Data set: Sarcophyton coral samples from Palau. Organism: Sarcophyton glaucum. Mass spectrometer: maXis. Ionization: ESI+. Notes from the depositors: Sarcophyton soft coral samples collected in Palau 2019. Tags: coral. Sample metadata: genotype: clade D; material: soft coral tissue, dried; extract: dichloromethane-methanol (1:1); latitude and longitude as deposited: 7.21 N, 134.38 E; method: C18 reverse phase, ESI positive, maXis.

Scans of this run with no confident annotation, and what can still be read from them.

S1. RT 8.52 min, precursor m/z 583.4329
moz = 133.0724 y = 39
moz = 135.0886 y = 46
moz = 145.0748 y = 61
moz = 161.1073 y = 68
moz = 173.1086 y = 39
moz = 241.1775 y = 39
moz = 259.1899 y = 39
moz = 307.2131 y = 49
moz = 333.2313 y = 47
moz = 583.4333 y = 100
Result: By mass alone: 161.1073 C10H13N2+.

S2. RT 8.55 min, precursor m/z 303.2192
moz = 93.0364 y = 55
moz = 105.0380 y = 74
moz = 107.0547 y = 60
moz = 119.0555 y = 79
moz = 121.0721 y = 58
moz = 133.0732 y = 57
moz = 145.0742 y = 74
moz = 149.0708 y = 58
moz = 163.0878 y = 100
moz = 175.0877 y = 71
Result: No annotation.

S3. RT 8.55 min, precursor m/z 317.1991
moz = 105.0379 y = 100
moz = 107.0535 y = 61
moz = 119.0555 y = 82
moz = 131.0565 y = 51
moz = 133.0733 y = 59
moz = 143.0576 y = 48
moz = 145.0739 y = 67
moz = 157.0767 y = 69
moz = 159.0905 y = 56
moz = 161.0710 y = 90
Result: Unassigned.

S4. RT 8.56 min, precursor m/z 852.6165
moz = 85.0653 y = 5 ion = C5H9O+
moz = 99.0843 y = 5
moz = 169.1728 y = 6
moz = 183.1897 y = 5
moz = 184.0511 y = 33 ion = C12H8O2+•
moz = 428.3107 y = 11
moz = 665.5840 y = 8 ion = C38H82O6P+ (C10H5NO3 lost)
moz = 667.6036 y = 100 ion = C45H79O3+ (C3H8NO6P lost)
moz = 668.6062 y = 54
moz = 669.6157 y = 11 ion = C45H81O3+ (C3H6NO6P lost)
Result: Ion formula probably C48H87NO9P+.

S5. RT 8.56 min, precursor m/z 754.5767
moz = 184.0513 y = 45
moz = 269.2099 y = 13
moz = 330.2675 y = 14
moz = 361.2633 y = 75
moz = 362.2708 y = 17
moz = 392.2839 y = 26
moz = 613.5541 y = 100 ion = C41H73O3+ (C2H8NO4P lost)
moz = 614.5600 y = 45
moz = 615.5577 y = 13
moz = 654.4548 y = 15
Result: Ion formula probably C43H81NO7P+.

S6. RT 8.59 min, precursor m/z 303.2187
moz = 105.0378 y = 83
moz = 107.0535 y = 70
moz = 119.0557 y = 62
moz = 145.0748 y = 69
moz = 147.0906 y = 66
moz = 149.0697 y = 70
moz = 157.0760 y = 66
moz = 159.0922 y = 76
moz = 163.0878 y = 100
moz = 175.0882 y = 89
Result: No annotation.

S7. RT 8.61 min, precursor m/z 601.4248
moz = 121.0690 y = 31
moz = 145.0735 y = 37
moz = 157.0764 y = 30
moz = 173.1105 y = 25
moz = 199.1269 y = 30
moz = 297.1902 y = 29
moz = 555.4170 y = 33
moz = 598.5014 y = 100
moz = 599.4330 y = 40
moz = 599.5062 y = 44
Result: Neutral losses: CH2O2 to 555.4170.

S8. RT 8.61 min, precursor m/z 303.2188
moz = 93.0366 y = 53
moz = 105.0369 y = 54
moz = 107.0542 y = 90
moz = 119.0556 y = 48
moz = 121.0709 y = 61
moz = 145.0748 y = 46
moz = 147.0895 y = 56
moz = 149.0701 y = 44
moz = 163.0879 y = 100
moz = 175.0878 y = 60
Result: No confident match or formula.

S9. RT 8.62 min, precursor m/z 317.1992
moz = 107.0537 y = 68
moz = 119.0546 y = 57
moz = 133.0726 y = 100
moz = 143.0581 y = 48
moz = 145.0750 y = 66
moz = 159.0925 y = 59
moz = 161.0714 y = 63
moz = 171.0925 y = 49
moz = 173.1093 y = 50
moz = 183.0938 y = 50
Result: Unknown.

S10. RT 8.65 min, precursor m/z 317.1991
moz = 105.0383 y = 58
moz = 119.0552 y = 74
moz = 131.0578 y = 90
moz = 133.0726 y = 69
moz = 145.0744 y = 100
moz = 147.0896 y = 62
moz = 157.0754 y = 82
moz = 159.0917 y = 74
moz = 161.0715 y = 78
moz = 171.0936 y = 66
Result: No annotation.

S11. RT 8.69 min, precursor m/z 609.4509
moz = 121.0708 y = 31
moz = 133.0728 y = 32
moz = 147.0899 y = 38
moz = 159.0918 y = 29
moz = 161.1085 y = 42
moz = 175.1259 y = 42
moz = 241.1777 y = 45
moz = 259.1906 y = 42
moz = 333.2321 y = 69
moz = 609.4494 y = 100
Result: Unassigned.

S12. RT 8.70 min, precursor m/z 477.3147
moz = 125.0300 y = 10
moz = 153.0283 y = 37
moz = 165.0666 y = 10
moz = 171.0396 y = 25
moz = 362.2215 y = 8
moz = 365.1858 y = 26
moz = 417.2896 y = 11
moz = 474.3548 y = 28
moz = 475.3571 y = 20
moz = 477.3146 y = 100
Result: By mass alone: 171.0396 C6H7N2O4+.

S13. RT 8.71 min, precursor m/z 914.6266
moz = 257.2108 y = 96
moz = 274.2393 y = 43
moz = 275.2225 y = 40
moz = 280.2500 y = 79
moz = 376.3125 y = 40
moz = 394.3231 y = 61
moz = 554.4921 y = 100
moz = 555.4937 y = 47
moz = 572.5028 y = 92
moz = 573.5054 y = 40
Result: Not annotated.

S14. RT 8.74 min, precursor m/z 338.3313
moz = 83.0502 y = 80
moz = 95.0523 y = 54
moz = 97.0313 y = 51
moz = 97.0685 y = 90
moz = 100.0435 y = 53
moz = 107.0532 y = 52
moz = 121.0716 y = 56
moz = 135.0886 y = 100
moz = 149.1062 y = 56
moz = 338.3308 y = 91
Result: Unknown.

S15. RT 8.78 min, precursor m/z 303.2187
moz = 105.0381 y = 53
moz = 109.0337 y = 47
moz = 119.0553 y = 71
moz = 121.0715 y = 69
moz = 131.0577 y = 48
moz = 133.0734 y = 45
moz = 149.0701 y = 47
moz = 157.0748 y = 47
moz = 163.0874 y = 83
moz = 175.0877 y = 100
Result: Unknown.

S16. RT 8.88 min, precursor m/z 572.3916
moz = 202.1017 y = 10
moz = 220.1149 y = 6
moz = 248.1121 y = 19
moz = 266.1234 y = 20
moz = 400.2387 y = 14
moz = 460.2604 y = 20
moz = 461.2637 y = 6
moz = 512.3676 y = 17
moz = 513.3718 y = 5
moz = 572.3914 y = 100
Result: Unknown.

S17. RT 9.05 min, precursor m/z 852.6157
moz = 184.0510 y = 73 ion = C12H8O2+•
moz = 428.3095 y = 7
moz = 665.5853 y = 7
moz = 667.6030 y = 100 ion = C45H79O3+ (C3H8NO6P lost)
moz = 668.6063 y = 57
moz = 669.6116 y = 12
moz = 687.4813 y = 9
moz = 849.5807 y = 6
moz = 849.7176 y = 7
moz = 850.7135 y = 7
Result: Ion formula probably C48H87NO9P+.

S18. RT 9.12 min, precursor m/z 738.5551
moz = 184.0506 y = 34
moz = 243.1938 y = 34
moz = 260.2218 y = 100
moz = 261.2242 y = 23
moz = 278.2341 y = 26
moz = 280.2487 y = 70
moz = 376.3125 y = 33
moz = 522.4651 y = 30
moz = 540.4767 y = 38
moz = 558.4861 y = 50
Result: No annotation.

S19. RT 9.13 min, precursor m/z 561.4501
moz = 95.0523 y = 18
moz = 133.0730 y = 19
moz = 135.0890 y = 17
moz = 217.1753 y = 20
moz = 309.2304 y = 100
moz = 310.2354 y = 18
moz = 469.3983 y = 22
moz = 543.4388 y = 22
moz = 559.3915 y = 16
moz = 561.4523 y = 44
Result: Neutral losses: H2O to 543.4388.

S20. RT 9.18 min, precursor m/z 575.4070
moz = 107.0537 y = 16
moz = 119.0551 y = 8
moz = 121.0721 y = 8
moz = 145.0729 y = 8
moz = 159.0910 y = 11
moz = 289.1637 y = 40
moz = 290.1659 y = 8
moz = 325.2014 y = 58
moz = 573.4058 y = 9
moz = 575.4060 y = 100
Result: Unassigned.

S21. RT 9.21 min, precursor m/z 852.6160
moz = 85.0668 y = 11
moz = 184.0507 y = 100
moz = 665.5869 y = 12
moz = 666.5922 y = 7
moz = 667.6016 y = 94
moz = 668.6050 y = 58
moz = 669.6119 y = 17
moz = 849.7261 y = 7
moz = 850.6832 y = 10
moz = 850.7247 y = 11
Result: Ion formula probably C48H87NO9P+.

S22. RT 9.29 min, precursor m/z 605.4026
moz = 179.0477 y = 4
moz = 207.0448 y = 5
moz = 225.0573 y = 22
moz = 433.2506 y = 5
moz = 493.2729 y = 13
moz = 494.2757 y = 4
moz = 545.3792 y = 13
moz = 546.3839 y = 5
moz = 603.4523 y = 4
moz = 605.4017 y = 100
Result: Neutral losses: C2H4O2 to 545.3792.

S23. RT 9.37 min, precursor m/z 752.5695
moz = 184.0511 y = 61 ion = C12H8O2+•
moz = 257.2109 y = 77 ion = C15H29O3+
moz = 274.2380 y = 54 ion = C15H32NO3+
moz = 275.2230 y = 34
moz = 280.2494 y = 100
moz = 361.2622 y = 53 ion = C22H35NO3+•
moz = 554.4918 y = 67 ion = C37H64NO2+ (C6H14O7 lost)
moz = 555.4910 y = 30 ion = C41H63+ (C2H15NO9 lost)
moz = 572.5024 y = 29 ion = C37H66NO3+ (C6H12O6 lost)
moz = 613.5565 y = 46 ion = C41H73O3+ (C2H5NO6 lost)
Result: Ion formula probably C43H78NO9+.

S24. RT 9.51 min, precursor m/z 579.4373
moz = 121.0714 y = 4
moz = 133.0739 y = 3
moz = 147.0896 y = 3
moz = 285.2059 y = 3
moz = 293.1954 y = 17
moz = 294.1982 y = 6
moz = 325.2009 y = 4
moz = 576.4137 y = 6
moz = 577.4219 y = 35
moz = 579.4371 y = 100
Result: Unknown.

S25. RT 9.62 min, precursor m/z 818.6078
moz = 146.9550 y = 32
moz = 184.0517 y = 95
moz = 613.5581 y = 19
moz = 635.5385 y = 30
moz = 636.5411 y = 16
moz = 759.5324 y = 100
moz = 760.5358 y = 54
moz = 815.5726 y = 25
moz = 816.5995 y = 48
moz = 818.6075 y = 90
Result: Neutral losses: C3H9N to 759.5324.

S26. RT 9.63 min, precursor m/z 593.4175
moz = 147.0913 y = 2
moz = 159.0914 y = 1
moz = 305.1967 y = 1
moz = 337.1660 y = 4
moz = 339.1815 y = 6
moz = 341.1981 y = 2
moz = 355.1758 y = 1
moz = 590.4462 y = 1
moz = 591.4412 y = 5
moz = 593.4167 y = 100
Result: No confident match or formula.

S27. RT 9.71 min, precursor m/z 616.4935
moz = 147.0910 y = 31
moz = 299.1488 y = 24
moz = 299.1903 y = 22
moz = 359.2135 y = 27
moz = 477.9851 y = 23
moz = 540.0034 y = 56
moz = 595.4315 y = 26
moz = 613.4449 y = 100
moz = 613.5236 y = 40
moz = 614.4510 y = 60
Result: No confident match or formula.

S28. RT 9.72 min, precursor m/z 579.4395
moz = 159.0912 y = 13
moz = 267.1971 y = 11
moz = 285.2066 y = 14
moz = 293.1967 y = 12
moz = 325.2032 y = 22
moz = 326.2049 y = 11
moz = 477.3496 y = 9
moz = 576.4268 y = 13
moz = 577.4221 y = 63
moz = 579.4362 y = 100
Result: Not annotated.

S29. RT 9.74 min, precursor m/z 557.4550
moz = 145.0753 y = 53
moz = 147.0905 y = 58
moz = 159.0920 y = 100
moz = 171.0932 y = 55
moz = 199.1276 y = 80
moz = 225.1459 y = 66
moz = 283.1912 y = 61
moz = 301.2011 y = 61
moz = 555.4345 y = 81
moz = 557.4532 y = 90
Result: Unassigned.

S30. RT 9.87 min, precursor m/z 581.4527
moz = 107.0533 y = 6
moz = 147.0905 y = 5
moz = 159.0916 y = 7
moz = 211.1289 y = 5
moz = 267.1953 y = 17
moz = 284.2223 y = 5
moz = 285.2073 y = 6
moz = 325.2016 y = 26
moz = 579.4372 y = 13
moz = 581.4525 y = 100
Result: No confident match or formula.

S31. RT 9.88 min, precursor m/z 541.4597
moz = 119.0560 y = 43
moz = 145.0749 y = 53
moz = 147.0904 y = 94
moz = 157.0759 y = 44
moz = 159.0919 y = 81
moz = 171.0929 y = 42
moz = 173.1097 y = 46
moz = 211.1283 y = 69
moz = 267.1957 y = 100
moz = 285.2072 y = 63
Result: No confident match or formula.

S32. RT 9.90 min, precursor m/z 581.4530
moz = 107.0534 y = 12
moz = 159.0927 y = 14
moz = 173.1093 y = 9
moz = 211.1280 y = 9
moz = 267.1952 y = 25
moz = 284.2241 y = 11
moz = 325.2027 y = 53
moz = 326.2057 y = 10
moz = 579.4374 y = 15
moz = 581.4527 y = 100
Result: Not annotated.

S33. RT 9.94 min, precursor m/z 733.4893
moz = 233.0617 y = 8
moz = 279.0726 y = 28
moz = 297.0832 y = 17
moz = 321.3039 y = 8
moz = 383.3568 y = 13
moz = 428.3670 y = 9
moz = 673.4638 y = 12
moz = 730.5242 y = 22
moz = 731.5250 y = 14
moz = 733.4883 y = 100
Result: Not annotated.

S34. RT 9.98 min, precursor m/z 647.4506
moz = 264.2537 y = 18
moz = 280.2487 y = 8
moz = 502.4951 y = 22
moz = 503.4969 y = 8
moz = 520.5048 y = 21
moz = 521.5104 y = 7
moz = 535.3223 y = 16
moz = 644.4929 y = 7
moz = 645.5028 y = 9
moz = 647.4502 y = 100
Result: Ion formula probably C36H64NaO8+. This scan alone may not settle the call.
